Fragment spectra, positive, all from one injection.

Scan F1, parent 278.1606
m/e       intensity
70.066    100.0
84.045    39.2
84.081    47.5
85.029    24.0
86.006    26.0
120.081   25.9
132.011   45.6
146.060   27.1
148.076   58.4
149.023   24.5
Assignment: Candidate ion formulas, none certain: C12H24NO6+ 0.85. If right, neutral C12H23NO6, [M+H]+. If C12H24NO6+: fragment formulas: 149.023 C8H5O3+, 148.076 C9H10NO+, 146.060 C9H8NO+, 120.081 C8H10N+, 85.029 C4H5O2+, 84.081 C5H10N+, 84.045 C4H6NO+, 70.066 C4H8N+. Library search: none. Eluted at 0.6 min.

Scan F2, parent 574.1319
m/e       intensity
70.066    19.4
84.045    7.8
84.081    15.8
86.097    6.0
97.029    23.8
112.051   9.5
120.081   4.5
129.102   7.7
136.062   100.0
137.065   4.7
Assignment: C19H25N7O12P+; most likely C19H24N7O12P as [M+H]+. No structure assigned. Eluted at 0.6 min.
Structure candidates for C19H24N7O12P [M+H]+, most likely first: Nc1ncnc2c1ncn2C1OC(CO)C(OP(=O)(O)OCC2OC(n3ccc(=O)[nH]c3=O)C(O)C2O)C1O, p=0.25; Uridylyladenosine, Nc1ncnc2c1ncn2C1OC(COP(=O)(O)OC2C(CO)OC(n3ccc(=O)[nH]c3=O)C2O)C(O)C1O, p=0.17; not listed, p=0.58
Peaks: 70.066: C4H8N+; 84.045: C4H6NO+; 84.081: C5H10N+; 86.097: C5H12N+; 97.029: C5H5O2+; 112.051: C4H6N3O+; 120.081: C8H10N+; 129.102: C6H13N2O+

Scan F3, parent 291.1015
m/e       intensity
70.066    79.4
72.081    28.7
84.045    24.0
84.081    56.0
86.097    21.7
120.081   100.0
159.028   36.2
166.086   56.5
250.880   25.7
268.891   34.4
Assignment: By mass alone: 120.081 C8H10N+, 86.097 C5H12N+, 84.081 C5H10N+, 84.045 C4H6NO+, 72.081 C4H10N+, 70.066 C4H8N+. Commonly read as 120.081 (phenylalanine immonium), 86.097 (leucine or isoleucine immonium), 84.081 (lysine or pipecolate immonium), though other structures fit. Candidate ion formulas, none certain: C11H19N2O5S+ 0.12. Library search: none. Eluted at 0.6 min.

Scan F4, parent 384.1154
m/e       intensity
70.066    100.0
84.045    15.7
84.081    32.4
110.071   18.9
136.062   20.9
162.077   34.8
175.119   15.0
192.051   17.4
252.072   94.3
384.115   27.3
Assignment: [M+H]+ of C14H17N5O8, probably S-N6-succinyladenosine, O=C(O)CC(Nc1ncnc2c1ncn2C1OC(CO)C(O)C1O)C(=O)O. Eluted at 0.6 min.
Structure candidates for C14H17N5O8 [M+H]+, most likely first: S-N6-succinyladenosine, O=C(O)CC(Nc1ncnc2c1ncn2C1OC(CO)C(O)C1O)C(=O)O, p=0.85; not listed, p=0.15
Peaks: 70.066: C4H8N+; 84.045: C4H6NO+; 84.081: C5H10N+; 110.071: C5H8N3+; 384.115: precursor

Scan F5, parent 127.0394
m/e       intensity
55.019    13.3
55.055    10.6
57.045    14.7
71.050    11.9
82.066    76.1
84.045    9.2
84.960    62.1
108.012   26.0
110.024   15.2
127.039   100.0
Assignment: Ion formula probably C6H7O3+. This scan alone may not settle the call. Eluted at 0.6 min.

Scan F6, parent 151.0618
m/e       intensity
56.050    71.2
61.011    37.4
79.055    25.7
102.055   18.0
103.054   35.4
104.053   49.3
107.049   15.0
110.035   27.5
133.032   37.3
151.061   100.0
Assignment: Ion formula C6H7N4O+; adduct and structure open. Eluted at 0.6 min.

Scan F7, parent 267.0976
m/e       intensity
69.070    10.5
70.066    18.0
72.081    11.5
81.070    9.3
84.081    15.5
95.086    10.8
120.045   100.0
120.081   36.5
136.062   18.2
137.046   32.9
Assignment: [M+H]+ of C12H14N2O5, probably Aminobenzoyl-glutamate, Nc1ccc(C(=O)NC(CCC(=O)O)C(=O)O)cc1. Likely class: Carboxylic acids and derivatives. Eluted at 0.6 min.
Structure candidates for C12H14N2O5 [M+H]+, most likely first: Aminobenzoyl-glutamate, Nc1ccc(C(=O)NC(CCC(=O)O)C(=O)O)cc1, p=0.73; not listed, p=0.27
Peaks: 69.070: C5H9+; 70.066: C4H8N+; 72.081: C4H10N+; 81.070: C6H9+; 84.081: C5H10N+; 95.086: C7H11+; 120.045: C7H6NO+ (*C(=O)c1ccc(N)cc1); 120.081: C8H10N+; 137.046: C4H9O5+

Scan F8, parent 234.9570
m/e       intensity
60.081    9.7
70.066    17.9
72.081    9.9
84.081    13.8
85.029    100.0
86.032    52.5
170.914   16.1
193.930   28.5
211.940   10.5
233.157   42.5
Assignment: Likely inorganic or metal-containing ion. This scan alone may not settle the call. Eluted at 0.6 min.

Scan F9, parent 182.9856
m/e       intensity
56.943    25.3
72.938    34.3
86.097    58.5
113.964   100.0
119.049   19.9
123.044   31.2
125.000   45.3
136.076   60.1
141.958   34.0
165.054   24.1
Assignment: Likely iron adduct ion: FeC5H7N2O2+. Eluted at 0.6 min.

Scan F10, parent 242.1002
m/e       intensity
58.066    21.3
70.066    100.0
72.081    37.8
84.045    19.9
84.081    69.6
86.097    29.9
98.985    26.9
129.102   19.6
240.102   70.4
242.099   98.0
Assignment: Ion formula probably C9H17NNaO5+. Eluted at 0.6 min.
Structure candidates for C9H17NO5 [M+Na]+, most likely first: pantothenic acid, CC(C)(CO)C(O)C(=O)NCCC(=O)O, p=0.12; not listed, p=0.88
Peaks: 58.066: C3H8N+; 70.066: C4H8N+; 72.081: C4H10N+; 84.045: C4H6NO+; 84.081: C5H10N+; 86.097: C5H12N+; 242.099: precursor

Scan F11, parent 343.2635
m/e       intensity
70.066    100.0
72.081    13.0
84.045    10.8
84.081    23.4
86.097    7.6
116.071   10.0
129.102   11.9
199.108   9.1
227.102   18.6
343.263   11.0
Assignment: By mass alone: 116.071 C5H10NO2+, 86.097 C5H12N+, 84.081 C5H10N+, 84.045 C4H6NO+, 72.081 C4H10N+, 70.066 C4H8N+. Commonly read as 84.081 (lysine or pipecolate immonium), 70.066 (proline immonium), though other structures fit. No confident formula. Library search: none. Eluted at 0.6 min.

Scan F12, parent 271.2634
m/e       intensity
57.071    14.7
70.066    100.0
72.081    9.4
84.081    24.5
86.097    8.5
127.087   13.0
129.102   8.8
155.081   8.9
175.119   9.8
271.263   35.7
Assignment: By mass alone: 70.066 C4H8N+, 57.071 C4H9+. Commonly read as 70.066 (proline immonium), though other structures fit. No confident formula. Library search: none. Eluted at 0.6 min.

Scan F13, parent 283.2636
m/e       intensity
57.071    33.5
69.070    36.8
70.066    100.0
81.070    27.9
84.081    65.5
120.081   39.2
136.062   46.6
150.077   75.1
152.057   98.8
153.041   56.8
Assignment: By mass alone: 81.070 C6H9+, 70.066 C4H8N+, 69.070 C5H9+, 57.071 C4H9+. Commonly read as 70.066 (proline immonium), though other structures fit. No confident formula. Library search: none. Eluted at 0.6 min.

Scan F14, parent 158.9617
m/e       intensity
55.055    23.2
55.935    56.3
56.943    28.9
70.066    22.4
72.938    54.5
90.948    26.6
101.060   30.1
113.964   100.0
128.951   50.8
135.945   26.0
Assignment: Likely inorganic or metal-containing ion. Eluted at 0.6 min.

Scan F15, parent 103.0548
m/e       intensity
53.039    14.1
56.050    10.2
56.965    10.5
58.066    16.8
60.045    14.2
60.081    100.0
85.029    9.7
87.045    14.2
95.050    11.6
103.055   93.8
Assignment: Ion formula probably C8H7+. Possibly formed in the source. Some main peaks are unassigned, so the spectrum may be mixed. Eluted at 0.6 min.

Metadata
Organism: Mus musculus
Acquired on: Q Exactive Plus
Time: 10 days of treatment
Material: large intestine tissue
Treatment: benznidazole
Intestine segment position: A
Health: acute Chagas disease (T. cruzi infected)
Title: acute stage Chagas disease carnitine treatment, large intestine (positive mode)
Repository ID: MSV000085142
